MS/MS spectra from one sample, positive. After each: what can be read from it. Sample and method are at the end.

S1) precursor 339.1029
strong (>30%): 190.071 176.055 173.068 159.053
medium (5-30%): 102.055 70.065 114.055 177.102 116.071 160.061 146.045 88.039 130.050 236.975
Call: Low-mass fragments fit 160.061 C6H10NO4+, 146.045 C5H8NO4+, 130.050 C5H8NO3+, 116.071 C5H10NO2+, 114.055 C5H8NO2+, 102.055 C4H8NO2+, 88.039 C3H6NO2+, 70.065 C4H8N+. No confident formula. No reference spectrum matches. RT = 2.7 min

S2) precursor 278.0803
strong (>30%): 118.032 [C4H8NOS+] 278.080 [C9H16N3O5S+ (precursor)] 261.054 [C9H13N2O5S+ (loss of NH3)]
medium (5-30%): 233.061 232.077
weak (<5%): 52.074
Call: Likely formula C9H15N3O5S ([M+H]+, ion C9H16N3O5S+). Class: Carboxylic acids and derivatives. RT = 2.3 min.
Candidates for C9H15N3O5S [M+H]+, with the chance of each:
- NC(=O)CC(NC(=O)C1C[S+]([O-])CCN1)C(=O)O (in silico) (0.11)
- not listed (0.89)

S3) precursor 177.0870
strong (>30%): 160.060 [C6H10NO4+ (loss of NH3)] 177.087 [C6H13N2O4+ (precursor)] 132.065 [C5H10NO3+ (loss of CH3NO)] 131.081 [C5H11N2O2+ (loss of CH2O2)]
medium (5-30%): 159.076 [C6H11N2O3+ (loss of H2O)] 102.055 [C4H8NO2+ (loss of C2H5NO2)] 134.045 [C4H8NO4+ (loss of C2H5N)] 88.039 [C3H6NO2+ (loss of C3H7NO2)] 130.979 148.990 128.951
weak (<5%): 56.050 [C3H6N+] 74.060 117.018
Call: [M+H]+ of C6H12N2O4; best candidate, uncertain: 2-[2-aminoethyl(carboxymethyl)amino]acetic acid, NCCN(CC(=O)O)CC(=O)O. RT = 2.3 min.
Candidates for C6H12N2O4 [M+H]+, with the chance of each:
- 2-[2-aminoethyl(carboxymethyl)amino]acetic acid, NCCN(CC(=O)O)CC(=O)O (0.52)
- Ethylenediaminediacetic acid, O=C(O)CNCCNCC(=O)O (0.04)
- not listed (0.44)

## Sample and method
Organism or sample type: Homo sapiens
Preparation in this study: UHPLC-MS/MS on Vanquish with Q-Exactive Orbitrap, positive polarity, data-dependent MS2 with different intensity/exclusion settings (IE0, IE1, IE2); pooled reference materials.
Material: plasma
Method: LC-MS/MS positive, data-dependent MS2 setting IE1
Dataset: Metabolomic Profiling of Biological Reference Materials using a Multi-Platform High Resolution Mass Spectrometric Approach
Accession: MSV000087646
